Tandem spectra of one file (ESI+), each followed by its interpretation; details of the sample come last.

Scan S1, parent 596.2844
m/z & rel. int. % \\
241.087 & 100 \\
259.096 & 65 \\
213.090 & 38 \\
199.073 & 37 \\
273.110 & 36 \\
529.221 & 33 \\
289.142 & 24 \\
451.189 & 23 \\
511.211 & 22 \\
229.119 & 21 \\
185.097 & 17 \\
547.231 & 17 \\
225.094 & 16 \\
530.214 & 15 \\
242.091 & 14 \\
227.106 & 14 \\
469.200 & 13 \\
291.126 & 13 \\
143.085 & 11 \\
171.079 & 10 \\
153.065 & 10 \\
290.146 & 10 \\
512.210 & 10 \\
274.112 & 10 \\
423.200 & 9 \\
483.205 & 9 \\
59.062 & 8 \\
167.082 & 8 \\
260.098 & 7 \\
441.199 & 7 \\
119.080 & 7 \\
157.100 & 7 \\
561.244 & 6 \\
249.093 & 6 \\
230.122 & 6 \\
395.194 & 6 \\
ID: Small ions: 143.085 C11H11+, 119.080 C4H11N2O2+. Formula: undetermined. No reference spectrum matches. Retention time: 2.5 min.

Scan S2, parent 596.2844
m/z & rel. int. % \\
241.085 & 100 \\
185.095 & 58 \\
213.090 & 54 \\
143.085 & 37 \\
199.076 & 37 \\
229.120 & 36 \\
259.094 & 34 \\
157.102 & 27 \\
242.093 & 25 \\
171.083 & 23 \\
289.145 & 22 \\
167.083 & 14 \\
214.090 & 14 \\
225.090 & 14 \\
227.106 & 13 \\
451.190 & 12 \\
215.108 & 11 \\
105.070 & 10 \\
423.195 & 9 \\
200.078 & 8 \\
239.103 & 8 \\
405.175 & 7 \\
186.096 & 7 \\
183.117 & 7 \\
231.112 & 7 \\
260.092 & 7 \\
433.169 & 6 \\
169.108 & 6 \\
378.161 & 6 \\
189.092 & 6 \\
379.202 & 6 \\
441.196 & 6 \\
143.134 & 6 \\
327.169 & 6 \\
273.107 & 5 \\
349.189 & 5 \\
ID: Small ions: 157.102 C12H13+, 105.070 C8H9+. Formula: undetermined. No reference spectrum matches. Retention time: 2.5 min.

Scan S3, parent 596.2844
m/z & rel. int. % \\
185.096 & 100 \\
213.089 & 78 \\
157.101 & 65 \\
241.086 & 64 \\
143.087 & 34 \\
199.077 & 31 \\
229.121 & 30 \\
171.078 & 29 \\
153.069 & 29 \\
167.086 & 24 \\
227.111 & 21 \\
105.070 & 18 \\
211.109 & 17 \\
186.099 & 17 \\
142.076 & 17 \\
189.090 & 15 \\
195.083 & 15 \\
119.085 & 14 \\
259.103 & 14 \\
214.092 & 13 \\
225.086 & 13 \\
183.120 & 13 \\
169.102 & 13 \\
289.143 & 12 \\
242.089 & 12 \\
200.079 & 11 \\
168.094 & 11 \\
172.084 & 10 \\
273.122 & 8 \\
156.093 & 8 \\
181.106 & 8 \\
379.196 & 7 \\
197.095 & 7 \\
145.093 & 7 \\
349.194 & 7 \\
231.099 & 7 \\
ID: Small ions: 157.101 C12H13+, 119.085 C9H11+, 105.070 C8H9+. Formula: undetermined. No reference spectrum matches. Retention time: 2.5 min.

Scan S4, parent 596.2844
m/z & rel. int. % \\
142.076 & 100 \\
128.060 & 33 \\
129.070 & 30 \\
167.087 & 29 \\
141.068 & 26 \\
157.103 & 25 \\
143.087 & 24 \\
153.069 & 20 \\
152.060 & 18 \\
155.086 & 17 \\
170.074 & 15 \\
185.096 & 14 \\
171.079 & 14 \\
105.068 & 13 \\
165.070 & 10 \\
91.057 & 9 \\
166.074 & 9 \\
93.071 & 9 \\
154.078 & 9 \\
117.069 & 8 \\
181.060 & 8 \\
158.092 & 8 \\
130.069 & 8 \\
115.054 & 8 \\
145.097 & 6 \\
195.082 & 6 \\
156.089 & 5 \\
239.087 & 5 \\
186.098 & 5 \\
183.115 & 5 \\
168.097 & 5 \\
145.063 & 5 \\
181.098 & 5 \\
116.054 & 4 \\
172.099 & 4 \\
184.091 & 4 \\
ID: Small ions: 155.086 C12H11+, 143.087 C11H11+, 129.070 C10H9+. Formula candidates: C28H47NNaO9S+, score 0.15. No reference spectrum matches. Retention time: 2.5 min.

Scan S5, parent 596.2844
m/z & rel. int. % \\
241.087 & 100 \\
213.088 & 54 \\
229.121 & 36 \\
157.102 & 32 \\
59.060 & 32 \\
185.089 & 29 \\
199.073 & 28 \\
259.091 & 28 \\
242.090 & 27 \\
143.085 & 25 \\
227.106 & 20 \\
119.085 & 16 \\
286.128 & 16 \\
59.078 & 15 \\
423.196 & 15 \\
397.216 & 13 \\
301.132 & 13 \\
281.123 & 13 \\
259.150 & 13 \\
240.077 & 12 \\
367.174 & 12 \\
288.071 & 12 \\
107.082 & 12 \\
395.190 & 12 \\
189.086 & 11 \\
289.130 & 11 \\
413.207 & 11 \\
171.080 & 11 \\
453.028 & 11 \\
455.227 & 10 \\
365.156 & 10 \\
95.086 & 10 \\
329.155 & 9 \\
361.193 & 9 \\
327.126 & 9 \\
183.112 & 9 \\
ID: Small ions: 157.102 C12H13+, 119.085 C9H11+, 59.060 C2H7N2+. Formula: undetermined. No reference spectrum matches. Retention time: 2.6 min.

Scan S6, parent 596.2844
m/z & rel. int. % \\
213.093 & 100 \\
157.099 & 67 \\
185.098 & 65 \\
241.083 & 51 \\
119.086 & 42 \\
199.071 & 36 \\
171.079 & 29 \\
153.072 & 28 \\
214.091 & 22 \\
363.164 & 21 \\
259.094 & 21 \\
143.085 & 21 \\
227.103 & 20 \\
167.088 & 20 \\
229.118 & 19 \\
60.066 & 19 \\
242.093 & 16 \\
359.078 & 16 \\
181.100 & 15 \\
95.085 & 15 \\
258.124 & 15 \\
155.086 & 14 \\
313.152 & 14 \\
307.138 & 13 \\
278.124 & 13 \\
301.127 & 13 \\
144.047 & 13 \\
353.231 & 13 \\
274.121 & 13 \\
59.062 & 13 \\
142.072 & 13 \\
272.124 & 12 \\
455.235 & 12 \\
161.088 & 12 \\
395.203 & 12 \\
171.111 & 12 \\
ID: Small ions: 155.086 C12H11+, 143.085 C11H11+, 119.086 C9H11+. Formula candidates: C28H47NNaO9S+, score 0.14. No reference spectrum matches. Retention time: 2.6 min.

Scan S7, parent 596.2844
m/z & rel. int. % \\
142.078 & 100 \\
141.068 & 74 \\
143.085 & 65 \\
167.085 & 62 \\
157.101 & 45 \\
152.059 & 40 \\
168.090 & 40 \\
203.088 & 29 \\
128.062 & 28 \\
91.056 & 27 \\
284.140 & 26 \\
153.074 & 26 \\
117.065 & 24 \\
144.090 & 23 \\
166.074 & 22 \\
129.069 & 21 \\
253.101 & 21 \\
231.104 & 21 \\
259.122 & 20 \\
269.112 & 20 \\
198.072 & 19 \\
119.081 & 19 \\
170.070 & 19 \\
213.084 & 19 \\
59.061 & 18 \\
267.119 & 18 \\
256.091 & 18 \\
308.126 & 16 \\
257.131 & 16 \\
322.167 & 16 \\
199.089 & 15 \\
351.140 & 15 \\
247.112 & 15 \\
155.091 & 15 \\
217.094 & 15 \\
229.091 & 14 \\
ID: Small ions: 157.101 C12H13+, 143.085 C11H11+, 117.065 C4H9N2O2+. Formula: undetermined. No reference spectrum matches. Retention time: 2.6 min.

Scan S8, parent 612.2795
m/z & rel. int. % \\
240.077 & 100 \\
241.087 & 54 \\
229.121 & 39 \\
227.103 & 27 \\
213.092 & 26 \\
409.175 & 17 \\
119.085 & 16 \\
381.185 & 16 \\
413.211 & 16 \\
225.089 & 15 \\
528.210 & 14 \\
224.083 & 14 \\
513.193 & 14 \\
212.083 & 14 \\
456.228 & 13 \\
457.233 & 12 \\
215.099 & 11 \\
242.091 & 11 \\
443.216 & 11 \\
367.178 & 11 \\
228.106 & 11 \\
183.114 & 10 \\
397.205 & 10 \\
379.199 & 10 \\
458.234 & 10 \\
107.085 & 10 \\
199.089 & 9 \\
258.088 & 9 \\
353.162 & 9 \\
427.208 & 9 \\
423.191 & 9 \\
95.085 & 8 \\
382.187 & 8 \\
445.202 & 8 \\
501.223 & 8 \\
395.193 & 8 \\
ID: Small ions: 119.085 C9H11+, 107.085 C8H11+, 95.085 C7H11+. Formula: undetermined. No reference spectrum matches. Retention time: 2.7 min.

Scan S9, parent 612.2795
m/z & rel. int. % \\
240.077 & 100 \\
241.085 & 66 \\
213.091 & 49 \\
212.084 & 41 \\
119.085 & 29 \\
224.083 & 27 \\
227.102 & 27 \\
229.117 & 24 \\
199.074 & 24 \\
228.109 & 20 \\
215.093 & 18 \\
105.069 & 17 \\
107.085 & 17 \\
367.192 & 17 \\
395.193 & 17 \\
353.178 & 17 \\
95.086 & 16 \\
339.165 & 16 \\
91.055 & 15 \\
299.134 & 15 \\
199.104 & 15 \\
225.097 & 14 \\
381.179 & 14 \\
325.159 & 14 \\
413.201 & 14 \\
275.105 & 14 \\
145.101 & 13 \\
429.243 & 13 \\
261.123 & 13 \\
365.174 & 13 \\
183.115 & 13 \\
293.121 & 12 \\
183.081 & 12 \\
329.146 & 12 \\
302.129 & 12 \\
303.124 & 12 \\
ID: Small ions: 119.085 C9H11+, 105.069 C8H9+, 95.086 C7H11+. Formula candidates: C33H42NO10+, score 0.19. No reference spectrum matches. Retention time: 2.7 min.

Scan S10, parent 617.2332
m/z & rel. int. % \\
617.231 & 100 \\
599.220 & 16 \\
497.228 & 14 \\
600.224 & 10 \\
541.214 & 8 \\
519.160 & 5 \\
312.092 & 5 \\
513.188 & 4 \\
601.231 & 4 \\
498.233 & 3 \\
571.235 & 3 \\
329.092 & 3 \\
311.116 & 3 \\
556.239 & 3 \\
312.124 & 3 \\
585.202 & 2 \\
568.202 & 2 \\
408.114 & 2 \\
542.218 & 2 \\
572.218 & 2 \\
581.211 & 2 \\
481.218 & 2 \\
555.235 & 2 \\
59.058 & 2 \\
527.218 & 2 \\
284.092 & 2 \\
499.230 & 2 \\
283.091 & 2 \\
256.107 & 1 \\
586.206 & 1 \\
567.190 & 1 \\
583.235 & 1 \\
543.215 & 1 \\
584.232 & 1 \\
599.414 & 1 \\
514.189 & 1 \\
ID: Neutral losses: 2 H2O to 581.211. Formula candidates: C28H38N2NaO12+, score 0.37. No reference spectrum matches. Retention time: 2.7 min.

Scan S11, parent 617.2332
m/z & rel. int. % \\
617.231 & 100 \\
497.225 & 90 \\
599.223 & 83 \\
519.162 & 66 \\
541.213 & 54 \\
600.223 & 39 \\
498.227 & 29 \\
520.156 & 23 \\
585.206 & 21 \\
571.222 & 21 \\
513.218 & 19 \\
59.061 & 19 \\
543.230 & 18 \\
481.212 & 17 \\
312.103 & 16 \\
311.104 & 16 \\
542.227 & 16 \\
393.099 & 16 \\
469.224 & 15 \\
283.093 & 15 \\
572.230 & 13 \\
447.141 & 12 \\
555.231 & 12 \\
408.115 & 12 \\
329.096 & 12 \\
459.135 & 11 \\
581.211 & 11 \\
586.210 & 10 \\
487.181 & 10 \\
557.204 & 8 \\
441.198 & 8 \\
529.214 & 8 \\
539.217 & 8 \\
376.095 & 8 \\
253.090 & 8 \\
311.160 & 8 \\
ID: Neutral losses: H2O to 599.223, CH4O to 585.206, 2 H2O to 581.211. Small ions: 59.061 C2H7N2+. Formula candidates: C28H38N2NaO12+, score 0.40. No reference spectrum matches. Retention time: 2.7 min.

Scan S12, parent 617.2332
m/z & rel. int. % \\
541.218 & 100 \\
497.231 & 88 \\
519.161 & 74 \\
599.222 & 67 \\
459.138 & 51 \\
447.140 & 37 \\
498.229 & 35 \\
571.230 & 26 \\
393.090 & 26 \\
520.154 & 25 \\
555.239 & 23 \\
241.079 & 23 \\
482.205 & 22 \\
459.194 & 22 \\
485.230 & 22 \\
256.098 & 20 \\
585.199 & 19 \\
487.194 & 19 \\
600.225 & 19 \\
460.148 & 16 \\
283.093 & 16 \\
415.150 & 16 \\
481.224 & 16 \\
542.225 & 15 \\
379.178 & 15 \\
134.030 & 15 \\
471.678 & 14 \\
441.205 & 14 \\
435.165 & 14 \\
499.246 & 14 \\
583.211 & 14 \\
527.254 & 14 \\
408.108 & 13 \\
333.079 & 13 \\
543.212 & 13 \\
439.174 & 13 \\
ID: Neutral losses: H2O to 599.222, CH2O2 to 571.230. Formula candidates: C30H37N2O12+, score 0.73. Top candidate: [M+H]+ of C30H36N2O12. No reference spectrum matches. Retention time: 2.7 min.

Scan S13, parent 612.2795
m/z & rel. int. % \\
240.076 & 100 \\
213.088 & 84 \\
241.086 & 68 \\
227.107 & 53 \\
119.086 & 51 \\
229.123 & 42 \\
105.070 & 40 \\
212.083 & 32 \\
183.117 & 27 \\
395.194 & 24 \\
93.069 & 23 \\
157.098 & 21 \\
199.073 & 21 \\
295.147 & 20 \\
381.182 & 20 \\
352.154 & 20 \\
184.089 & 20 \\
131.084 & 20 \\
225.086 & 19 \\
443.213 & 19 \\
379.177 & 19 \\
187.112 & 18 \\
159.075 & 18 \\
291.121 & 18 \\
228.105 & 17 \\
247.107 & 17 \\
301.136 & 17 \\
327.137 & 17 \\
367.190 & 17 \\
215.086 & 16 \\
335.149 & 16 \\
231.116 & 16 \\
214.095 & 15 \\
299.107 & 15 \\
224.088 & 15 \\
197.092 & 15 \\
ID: Small ions: 119.086 C9H11+, 105.070 C8H9+. Formula: undetermined. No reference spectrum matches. Retention time: 2.8 min.

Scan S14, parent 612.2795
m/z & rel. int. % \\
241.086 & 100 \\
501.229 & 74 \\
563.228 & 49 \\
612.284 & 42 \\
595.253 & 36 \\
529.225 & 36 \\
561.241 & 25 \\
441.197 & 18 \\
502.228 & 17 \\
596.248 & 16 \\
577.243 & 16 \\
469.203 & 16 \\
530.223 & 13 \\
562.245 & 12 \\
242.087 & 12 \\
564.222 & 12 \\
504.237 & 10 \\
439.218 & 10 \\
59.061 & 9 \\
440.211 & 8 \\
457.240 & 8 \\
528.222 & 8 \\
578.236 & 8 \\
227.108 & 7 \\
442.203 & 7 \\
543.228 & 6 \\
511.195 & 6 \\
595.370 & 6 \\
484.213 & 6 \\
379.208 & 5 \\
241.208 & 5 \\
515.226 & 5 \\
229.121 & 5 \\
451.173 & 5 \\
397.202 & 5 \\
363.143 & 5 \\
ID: Neutral losses: NH3 to 595.253, H2O + NH3 to 577.243. Small ions: 59.061 C2H7N2+. Formula: undetermined. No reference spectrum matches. Retention time: 2.9 min.

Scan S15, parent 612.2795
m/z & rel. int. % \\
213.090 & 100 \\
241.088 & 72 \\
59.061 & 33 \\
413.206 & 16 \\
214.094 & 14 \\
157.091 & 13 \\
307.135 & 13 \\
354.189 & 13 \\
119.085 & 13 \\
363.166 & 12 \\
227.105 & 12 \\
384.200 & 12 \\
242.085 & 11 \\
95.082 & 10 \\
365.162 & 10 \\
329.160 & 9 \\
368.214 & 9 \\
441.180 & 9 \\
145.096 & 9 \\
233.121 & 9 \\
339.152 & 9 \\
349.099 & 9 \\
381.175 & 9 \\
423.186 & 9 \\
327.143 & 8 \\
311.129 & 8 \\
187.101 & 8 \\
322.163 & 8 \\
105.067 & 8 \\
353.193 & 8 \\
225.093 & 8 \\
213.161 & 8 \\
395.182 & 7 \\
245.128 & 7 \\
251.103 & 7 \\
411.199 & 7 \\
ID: Small ions: 145.096 C6H13N2O2+, 59.061 C2H7N2+. Formula: undetermined. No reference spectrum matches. Retention time: 2.9 min.

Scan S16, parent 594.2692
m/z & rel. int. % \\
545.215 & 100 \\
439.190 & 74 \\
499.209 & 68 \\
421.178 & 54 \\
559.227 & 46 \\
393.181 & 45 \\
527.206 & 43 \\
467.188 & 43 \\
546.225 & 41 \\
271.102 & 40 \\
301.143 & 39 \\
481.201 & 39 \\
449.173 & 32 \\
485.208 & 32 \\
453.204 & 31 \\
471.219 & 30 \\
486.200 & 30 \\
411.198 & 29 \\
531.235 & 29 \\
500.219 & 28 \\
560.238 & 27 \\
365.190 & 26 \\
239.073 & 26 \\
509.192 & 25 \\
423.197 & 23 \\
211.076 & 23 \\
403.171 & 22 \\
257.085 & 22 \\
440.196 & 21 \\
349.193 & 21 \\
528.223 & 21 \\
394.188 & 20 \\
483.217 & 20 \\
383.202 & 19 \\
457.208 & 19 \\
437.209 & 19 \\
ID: Fragment formulas: 545.215 C32H33O8+, 527.206 C32H31O7+, 499.209 C31H31O6+, 467.188 C30H27O5+. Best ion formula, uncertain: C33H40NO9+. Retention time: 3.5 min.

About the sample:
Species: Sarcandra glabra
Mass spectrometer: 6520B Q-TOF LC/MS
Study design: Library of MS/MS spectra of lindenane sesquiterpenoid standards isolated from Sarcandra glabra. Each run is a single purified compound, so there is no comparative experimental design.
Preparation in this study: Purified compound standards analysed by LC-MS/MS on an Agilent 6520B Q-TOF in positive ion mode.
Run type: standard
Material: lindenane sesquiterpenoid standard, formula C33H38O8
Study: Lindenane sesquiterpenoids from Sarcandra glabra
